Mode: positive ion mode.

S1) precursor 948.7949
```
m/z: 293.1881; Int: 3
m/z: 311.2114; Int: 5
m/z: 339.3322; Int: 3
m/z: 601.5568; Int: 2
m/z: 603.5529; Int: 100 C36H75O6+
m/z: 604.1895; Int: 5
m/z: 649.5451; Int: 25
m/z: 913.7802; Int: 2
m/z: 931.8344; Int: 32
```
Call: Ion formula probably C61H106NO6+. Elutes at 66.8 min.

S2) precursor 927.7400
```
m/z: 351.2371; Int: 14
m/z: 577.5636; Int: 13
m/z: 578.5753; Int: 2
m/z: 579.6435; Int: 3
m/z: 580.6221; Int: 4
m/z: 581.6292; Int: 3
m/z: 599.5339; Int: 100 C38H72NaO3+
m/z: 600.4960; Int: 3
m/z: 605.7269; Int: 2
m/z: 606.5870; Int: 4
m/z: 623.5927; Int: 5 C40H79O4+
m/z: 626.6074; Int: 4
m/z: 627.6333; Int: 5
m/z: 628.6498; Int: 5
m/z: 643.5346; Int: 10
m/z: 645.5405; Int: 82
m/z: 649.5878; Int: 5
m/z: 654.6207; Int: 3
m/z: 655.6077; Int: 2
m/z: 656.5861; Int: 3
m/z: 671.5533; Int: 97 C41H76NaO5+
m/z: 672.4708; Int: 4
m/z: 673.6144; Int: 7
m/z: 892.8941; Int: 3
m/z: 909.6786; Int: 4
m/z: 910.8402; Int: 36
```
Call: Ion formula probably C59H100NaO6+. Elutes at 67.0 min.

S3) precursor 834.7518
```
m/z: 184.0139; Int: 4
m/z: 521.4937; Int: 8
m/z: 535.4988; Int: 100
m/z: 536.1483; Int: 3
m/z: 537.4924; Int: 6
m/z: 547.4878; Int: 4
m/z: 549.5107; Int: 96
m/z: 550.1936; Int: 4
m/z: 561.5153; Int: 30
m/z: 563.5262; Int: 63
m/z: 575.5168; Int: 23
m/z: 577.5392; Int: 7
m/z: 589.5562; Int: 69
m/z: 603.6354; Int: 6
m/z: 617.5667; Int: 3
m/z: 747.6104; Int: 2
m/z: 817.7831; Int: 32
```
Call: Ion formula probably C52H100NO6+. This scan alone may not settle the call. Elutes at 66.7 min.

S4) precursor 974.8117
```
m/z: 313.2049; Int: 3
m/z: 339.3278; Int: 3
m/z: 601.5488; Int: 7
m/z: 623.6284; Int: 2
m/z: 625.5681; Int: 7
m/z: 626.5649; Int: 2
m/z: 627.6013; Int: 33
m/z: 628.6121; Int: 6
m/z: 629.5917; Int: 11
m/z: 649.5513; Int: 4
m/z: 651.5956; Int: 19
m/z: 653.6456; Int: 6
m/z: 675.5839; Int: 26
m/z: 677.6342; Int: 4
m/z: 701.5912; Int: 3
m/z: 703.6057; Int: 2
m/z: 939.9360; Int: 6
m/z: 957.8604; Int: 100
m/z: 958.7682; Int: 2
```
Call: Ion formula probably C63H108NO6+. Some main peaks are unassigned, so the spectrum may be mixed. Elutes at 66.5 min.

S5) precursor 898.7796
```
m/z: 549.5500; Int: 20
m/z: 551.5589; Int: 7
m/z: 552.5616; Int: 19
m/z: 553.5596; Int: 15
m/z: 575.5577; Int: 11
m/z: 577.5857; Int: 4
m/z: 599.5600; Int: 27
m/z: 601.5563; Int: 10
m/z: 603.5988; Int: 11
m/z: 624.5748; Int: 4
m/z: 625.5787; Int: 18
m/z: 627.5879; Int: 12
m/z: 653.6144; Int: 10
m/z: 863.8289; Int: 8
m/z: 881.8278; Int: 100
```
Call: Ion formula probably C57H104NO6+. This scan alone may not settle the call. Elutes at 66.9 min.

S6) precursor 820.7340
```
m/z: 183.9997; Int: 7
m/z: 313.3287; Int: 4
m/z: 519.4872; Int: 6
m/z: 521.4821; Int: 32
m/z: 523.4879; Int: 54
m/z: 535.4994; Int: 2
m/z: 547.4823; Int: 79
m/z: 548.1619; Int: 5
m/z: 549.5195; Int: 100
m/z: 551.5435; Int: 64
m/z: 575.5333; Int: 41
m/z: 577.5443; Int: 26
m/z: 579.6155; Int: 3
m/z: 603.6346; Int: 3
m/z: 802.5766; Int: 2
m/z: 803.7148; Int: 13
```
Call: Ion formula probably C51H98NO6+. Elutes at 67.0 min.

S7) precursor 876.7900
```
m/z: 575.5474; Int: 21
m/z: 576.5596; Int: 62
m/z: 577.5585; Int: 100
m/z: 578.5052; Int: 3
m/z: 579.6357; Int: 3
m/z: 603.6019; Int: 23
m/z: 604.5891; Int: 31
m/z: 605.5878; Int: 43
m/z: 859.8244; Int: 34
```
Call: Ion formula probably C55H104NO6+. What was isolated is the M+2 isotope of that ion. Elutes at 67.3 min.

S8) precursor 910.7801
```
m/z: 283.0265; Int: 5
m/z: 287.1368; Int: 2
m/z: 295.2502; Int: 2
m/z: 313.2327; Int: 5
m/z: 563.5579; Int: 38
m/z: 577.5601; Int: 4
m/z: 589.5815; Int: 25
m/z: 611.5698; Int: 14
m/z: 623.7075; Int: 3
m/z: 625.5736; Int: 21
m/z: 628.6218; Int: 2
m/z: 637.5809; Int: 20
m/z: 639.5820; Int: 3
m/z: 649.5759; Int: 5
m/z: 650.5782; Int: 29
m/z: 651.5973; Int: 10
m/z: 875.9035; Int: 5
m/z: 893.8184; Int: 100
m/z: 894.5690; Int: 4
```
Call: Ion formula probably C58H104NO6+. This scan alone may not settle the call. Elutes at 66.7 min.

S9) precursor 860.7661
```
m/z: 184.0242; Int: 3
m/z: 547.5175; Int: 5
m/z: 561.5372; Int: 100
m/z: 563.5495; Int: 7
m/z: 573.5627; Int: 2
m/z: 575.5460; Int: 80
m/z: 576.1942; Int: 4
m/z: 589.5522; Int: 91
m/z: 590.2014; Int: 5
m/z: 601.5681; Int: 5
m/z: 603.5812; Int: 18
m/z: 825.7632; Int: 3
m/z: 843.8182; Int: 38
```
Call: The ion is C54H102NO6+. This scan alone may not settle the call. Elutes at 66.8 min.

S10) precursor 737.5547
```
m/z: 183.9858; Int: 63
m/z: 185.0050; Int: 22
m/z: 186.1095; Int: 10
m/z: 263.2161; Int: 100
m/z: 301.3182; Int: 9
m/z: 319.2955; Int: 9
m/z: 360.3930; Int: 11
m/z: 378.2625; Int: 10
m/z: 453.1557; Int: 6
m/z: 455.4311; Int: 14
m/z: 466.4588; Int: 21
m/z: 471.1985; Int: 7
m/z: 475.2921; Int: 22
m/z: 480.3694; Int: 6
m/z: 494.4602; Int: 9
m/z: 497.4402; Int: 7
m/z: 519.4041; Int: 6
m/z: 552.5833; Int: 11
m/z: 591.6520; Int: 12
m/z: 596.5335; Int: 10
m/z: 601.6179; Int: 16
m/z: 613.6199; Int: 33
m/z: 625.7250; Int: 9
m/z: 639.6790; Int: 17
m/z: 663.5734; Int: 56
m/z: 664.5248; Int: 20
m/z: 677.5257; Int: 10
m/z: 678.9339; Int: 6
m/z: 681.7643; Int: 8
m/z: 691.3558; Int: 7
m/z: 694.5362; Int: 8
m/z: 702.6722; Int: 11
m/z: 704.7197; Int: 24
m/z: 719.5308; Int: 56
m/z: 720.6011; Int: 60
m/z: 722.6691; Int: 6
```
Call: Ion formula probably C42H78N2O6P+. This scan alone may not settle the call. Elutes at 66.8 min.

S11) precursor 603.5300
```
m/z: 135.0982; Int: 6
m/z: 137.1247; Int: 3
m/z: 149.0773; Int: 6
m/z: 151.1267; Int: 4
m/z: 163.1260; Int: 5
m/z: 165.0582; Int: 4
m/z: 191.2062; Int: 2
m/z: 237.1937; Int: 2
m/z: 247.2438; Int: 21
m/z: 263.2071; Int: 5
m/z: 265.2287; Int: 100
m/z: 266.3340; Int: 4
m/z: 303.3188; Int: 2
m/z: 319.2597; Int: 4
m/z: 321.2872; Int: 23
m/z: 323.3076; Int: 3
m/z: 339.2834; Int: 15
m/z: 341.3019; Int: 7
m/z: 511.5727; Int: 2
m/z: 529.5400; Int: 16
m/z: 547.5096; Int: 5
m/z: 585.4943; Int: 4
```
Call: Ion formula probably C39H71O4+. This scan alone may not settle the call. Some main peaks are unassigned, so the spectrum may be mixed. Elutes at 67.3 min.

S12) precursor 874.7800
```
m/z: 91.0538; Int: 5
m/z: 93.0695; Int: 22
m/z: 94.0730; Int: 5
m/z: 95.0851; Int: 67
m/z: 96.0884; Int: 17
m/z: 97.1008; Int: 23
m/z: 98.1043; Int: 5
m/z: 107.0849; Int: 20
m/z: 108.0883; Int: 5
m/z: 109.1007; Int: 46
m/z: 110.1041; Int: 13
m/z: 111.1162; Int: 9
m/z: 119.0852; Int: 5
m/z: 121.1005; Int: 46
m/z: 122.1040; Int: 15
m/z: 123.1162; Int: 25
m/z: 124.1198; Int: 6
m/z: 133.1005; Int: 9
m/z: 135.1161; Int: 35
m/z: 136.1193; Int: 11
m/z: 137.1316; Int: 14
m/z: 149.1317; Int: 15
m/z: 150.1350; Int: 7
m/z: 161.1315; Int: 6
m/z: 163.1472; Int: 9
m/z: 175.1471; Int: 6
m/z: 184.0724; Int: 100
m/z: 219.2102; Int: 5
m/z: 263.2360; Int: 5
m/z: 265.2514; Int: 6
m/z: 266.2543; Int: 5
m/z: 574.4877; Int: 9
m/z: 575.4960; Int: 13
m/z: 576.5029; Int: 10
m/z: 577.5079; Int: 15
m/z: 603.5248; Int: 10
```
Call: By mass alone: 163.1472 C12H19+, 161.1315 C12H17+, 149.1317 C11H17+, 137.1316 C10H17+, 135.1161 C10H15+, 133.1005 C10H13+, 123.1162 C9H15+, 121.1005 C9H13+, 111.1162 C8H15+, 109.1007 C8H13+, 107.0849 C8H11+, 97.1008 C7H13+, 95.0851 C7H11+, 93.0695 C7H9+. Formula: undetermined. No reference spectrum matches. Elutes at 66.5 min.

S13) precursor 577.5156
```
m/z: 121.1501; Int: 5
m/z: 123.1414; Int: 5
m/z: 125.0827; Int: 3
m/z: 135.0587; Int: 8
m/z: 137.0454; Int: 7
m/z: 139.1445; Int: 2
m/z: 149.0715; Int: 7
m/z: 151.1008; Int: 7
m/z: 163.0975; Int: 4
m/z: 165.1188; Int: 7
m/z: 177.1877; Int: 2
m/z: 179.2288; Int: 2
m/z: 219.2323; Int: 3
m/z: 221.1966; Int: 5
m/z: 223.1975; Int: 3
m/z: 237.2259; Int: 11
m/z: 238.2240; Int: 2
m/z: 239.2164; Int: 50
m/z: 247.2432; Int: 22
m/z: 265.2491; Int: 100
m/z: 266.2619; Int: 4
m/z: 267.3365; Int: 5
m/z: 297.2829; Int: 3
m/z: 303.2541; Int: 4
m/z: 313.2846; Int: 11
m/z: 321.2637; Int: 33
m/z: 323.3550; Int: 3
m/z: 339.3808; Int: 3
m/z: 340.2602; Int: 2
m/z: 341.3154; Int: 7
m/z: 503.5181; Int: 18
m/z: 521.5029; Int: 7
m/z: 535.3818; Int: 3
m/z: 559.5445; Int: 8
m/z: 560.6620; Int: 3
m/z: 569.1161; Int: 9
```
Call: Ion formula probably C37H69O4+. Elutes at 66.4 min.

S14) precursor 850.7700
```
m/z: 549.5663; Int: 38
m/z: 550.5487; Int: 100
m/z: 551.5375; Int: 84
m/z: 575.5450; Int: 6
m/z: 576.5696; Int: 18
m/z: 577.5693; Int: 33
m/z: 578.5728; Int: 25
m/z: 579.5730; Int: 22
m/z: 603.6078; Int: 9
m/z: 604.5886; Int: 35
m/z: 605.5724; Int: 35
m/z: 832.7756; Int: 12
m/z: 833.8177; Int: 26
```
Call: Ion formula probably C53H102NO6+. What was isolated is the M+2 isotope of that ion. Elutes at 67.4 min.

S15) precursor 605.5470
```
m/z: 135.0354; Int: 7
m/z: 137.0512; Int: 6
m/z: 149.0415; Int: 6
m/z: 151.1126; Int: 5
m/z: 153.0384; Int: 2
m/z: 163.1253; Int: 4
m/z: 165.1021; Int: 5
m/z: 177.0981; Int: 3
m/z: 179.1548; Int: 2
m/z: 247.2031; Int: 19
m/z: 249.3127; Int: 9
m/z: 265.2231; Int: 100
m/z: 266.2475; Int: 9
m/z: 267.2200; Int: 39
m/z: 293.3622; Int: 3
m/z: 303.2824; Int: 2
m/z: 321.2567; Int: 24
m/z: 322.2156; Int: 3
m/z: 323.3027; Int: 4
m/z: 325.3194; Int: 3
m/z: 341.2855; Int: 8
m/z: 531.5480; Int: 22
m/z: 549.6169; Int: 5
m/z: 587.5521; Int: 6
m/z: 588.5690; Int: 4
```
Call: The ion is C39H73O4+. This scan alone may not settle the call. Elutes at 66.7 min.

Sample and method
Source: Homo sapiens
Acquired on: LTQ Orbitrap Velos
Preparation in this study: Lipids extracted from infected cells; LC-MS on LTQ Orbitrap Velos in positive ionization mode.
Sample: strain: 2B4; time: 48 h post-infection; method: lipidomics, positive ionization, LTQ Orbitrap Velos; dose: MOI 5; treatment: mock infection; material: cells
Data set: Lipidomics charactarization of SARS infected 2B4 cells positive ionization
